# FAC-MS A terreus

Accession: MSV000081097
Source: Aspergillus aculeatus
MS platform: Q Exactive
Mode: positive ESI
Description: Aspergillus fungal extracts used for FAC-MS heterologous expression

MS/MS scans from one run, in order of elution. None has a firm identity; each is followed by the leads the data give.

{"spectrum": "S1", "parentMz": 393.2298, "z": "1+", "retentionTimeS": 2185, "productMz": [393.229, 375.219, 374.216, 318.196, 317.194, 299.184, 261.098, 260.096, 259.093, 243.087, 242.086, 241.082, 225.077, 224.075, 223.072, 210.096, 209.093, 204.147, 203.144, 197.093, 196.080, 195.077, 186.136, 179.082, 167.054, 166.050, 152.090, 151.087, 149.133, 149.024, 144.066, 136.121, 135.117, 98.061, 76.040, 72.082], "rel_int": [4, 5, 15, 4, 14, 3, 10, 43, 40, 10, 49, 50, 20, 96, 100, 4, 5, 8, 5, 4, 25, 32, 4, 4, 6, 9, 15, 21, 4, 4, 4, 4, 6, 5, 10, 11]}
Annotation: Small ions: 76.040 C2H6NO2+, 72.082 C4H10N+.

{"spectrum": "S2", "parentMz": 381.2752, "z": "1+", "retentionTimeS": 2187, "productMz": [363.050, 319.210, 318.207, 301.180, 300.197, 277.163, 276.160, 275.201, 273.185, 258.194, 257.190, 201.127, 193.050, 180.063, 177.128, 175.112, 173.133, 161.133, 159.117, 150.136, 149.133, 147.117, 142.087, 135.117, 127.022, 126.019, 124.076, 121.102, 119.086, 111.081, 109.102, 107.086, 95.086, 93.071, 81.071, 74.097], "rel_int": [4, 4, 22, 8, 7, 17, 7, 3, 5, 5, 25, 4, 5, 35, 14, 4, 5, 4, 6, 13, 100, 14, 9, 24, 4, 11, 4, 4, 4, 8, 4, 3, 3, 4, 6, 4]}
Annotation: Small ions: 159.117 C12H15+, 147.117 C11H15+, 126.019 C5H4NO3+, 111.081 C7H11O+, 81.071 C6H9+.

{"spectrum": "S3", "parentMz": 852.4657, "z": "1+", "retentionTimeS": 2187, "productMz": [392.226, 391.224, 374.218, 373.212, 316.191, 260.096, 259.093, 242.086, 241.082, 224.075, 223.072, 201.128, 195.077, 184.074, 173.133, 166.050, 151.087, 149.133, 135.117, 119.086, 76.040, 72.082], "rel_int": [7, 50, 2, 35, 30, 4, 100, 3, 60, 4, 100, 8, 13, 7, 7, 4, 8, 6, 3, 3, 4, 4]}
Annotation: Small ions: 173.133 C13H17+.

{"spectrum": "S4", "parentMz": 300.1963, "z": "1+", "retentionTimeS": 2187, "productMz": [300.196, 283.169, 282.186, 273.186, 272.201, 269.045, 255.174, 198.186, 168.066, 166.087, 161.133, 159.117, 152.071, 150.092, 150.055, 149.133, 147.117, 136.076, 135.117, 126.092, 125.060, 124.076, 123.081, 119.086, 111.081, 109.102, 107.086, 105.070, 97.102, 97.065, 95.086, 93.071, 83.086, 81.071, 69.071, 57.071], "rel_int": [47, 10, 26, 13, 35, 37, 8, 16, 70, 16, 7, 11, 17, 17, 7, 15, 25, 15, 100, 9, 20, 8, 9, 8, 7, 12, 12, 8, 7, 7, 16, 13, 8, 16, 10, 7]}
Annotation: Small ions: 161.133 C12H17+, 159.117 C12H15+, 147.117 C11H15+, 126.092 C7H12NO+, 125.060 C7H9O2+, 124.076 C7H10NO+, 123.081 C8H11O+, 119.086 C9H11+, 111.081 C7H11O+, 109.102 C8H13+, 107.086 C8H11+, 105.070 C8H9+, 97.102 C7H13+, 97.065 C6H9O+, 95.086 C7H11+, 93.071 C7H9+, 83.086 C6H11+, 81.071 C6H9+, 69.071 C5H9+, 57.071 C4H9+.

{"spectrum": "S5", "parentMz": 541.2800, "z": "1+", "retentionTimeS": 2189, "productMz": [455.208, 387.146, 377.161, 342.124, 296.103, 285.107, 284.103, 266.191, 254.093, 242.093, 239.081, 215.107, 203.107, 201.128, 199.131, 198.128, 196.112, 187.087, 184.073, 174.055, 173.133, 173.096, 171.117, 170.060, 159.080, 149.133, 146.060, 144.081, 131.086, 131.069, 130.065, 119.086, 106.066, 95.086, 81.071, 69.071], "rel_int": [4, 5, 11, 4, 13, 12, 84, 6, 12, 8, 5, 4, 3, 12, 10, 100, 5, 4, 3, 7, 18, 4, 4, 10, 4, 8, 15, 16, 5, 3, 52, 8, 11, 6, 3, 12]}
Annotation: Small ions: 173.133 C13H17+, 144.081 C10H10N+, 130.065 C9H8N+, 119.086 C9H11+, 106.066 C7H8N+, 95.086 C7H11+, 69.071 C5H9+.

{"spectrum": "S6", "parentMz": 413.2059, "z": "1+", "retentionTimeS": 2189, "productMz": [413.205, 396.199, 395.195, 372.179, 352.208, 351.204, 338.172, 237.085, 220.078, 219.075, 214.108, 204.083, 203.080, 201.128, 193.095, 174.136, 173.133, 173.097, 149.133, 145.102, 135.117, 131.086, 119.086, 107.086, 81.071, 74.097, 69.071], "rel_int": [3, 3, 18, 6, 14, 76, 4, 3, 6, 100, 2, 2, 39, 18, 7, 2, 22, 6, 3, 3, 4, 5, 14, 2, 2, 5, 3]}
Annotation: Small ions: 173.133 C13H17+, 131.086 C10H11+, 119.086 C9H11+.

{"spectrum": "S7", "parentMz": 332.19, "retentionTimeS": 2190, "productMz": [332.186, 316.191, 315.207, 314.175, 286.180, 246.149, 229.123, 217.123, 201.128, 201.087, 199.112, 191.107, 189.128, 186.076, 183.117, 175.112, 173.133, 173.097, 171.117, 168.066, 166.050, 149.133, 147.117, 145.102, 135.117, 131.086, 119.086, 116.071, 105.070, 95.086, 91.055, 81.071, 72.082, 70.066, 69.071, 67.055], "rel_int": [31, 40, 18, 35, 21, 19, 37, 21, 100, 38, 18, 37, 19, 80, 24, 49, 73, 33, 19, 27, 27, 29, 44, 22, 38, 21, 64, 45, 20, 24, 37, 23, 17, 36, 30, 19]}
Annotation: Small ions: 173.133 C13H17+, 171.117 C13H15+, 147.117 C11H15+, 145.102 C11H13+, 131.086 C10H11+, 119.086 C9H11+, 116.071 C5H10NO2+, 105.070 C8H9+, 95.086 C7H11+, 91.055 C7H7+, 81.071 C6H9+, 72.082 C4H10N+, 70.066 C4H8N+, 69.071 C5H9+, 67.055 C5H7+.

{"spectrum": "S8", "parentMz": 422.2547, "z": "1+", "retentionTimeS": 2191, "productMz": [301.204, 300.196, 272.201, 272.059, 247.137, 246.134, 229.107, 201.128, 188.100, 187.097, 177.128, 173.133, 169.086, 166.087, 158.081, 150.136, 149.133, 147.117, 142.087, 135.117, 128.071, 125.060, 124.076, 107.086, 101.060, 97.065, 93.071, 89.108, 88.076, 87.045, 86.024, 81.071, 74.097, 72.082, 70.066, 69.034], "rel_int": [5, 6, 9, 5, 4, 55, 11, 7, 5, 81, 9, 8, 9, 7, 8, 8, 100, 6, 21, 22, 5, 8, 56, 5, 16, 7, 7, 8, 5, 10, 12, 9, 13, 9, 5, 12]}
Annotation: Small ions: 173.133 C13H17+, 147.117 C11H15+, 125.060 C7H9O2+, 124.076 C7H10NO+, 107.086 C8H11+, 101.060 C5H9O2+, 97.065 C6H9O+, 93.071 C7H9+, 89.108 C4H13N2+, 87.045 C4H7O2+, 86.024 C3H4NO2+, 81.071 C6H9+, 74.097 C4H12N+, 72.082 C4H10N+, 70.066 C4H8N+, 69.034 C4H5O+.

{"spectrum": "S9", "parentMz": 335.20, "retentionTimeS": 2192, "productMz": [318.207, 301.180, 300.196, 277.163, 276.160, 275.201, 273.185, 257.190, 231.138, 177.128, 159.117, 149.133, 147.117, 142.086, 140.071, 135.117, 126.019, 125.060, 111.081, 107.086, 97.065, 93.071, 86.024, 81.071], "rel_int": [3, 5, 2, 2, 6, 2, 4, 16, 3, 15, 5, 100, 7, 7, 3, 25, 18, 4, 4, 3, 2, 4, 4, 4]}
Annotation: Small ions: 147.117 C11H15+, 126.019 C5H4NO3+.

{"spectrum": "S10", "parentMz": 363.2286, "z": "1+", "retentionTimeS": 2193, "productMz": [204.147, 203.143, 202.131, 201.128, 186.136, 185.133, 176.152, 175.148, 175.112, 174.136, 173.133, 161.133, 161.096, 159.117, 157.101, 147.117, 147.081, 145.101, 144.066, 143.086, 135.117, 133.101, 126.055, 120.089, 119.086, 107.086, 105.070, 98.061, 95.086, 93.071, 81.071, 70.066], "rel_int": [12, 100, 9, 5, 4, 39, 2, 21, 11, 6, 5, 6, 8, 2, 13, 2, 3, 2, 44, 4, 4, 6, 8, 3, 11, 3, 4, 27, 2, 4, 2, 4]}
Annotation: Small ions: 173.133 C13H17+, 161.133 C12H17+, 157.101 C12H13+, 144.066 C6H10NO3+, 133.101 C10H13+, 126.055 C6H8NO2+, 119.086 C9H11+, 98.061 C5H8NO+.

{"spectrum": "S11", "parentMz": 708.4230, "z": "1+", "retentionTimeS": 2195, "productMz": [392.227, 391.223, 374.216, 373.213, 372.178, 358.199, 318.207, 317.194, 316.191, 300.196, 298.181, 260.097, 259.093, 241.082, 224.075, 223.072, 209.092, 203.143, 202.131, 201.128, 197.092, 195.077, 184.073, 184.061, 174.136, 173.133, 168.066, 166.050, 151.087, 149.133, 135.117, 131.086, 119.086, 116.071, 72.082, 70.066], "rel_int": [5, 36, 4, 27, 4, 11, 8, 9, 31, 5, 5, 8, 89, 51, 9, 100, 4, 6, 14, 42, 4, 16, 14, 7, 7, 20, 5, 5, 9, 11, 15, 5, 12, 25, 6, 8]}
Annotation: Small ions: 173.133 C13H17+, 151.087 C8H11N2O+, 131.086 C10H11+, 119.086 C9H11+, 116.071 C5H10NO2+, 72.082 C4H10N+, 70.066 C4H8N+.

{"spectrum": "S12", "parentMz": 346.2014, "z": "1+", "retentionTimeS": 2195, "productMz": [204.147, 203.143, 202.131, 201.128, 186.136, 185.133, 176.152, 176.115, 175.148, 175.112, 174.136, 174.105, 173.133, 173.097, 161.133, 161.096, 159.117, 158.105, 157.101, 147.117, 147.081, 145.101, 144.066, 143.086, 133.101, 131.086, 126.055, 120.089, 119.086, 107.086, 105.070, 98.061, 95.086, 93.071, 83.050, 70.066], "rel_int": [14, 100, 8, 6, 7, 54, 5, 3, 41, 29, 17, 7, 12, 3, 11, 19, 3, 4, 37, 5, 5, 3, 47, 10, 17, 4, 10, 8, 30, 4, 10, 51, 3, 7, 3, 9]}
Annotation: Small ions: 173.133 C13H17+, 161.133 C12H17+, 157.101 C12H13+, 144.066 C6H10NO3+, 143.086 C11H11+, 133.101 C10H13+, 126.055 C6H8NO2+, 119.086 C9H11+, 105.070 C8H9+, 98.061 C5H8NO+, 93.071 C7H9+, 70.066 C4H8N+.

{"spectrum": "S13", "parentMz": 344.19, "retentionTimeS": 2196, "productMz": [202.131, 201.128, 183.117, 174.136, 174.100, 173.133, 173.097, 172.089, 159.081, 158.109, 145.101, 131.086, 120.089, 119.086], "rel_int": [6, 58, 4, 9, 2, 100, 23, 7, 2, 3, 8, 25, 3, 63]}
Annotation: Small ions: 173.133 C13H17+, 145.101 C11H13+, 131.086 C10H11+, 119.086 C9H11+.

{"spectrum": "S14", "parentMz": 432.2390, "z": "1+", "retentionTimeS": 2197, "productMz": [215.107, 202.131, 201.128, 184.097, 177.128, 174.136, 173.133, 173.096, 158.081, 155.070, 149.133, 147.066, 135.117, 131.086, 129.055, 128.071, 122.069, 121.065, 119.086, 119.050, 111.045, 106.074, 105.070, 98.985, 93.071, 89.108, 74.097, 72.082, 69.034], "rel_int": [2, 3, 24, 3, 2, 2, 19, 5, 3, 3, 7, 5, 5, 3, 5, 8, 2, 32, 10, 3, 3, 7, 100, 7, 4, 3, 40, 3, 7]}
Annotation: Small ions: 173.133 C13H17+, 128.071 C6H10NO2+, 121.065 C8H9O+, 119.086 C9H11+, 105.070 C8H9+, 74.097 C4H12N+, 69.034 C4H5O+.

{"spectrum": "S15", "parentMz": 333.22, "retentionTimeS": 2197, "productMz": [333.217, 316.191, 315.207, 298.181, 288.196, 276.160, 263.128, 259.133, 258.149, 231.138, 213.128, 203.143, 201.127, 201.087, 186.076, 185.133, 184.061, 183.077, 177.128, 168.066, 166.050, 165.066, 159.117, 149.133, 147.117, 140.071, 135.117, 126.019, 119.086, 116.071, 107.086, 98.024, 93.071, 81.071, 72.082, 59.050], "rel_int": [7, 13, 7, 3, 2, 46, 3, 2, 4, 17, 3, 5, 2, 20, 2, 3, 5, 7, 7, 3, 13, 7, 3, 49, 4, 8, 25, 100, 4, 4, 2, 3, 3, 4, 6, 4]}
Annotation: Small ions: 126.019 C5H4NO3+, 72.082 C4H10N+.
